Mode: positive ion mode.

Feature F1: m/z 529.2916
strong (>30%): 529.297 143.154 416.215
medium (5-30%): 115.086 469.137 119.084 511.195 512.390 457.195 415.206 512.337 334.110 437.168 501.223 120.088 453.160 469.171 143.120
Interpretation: Small ions: 143.154 C8H19N2+, 115.086 C5H11N2O+. It comes off at 41 s.

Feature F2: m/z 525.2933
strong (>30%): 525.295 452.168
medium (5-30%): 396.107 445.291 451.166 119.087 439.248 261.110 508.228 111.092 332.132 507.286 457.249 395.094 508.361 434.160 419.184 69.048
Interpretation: Mass differences fit H2O to 507.286. Small ions: 111.092 C6H11N2+. It comes off at 62 s.

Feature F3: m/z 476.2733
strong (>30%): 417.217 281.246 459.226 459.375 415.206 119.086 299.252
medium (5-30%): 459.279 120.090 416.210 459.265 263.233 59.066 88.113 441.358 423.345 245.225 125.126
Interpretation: Small ions: 119.086 C9H11+, 88.113 C5H14N+. It comes off at 45 s.

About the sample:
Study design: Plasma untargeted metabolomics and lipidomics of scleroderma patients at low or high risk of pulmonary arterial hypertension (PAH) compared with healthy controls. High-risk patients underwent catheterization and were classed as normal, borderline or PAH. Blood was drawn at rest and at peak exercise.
Run type: pooled QC
Method: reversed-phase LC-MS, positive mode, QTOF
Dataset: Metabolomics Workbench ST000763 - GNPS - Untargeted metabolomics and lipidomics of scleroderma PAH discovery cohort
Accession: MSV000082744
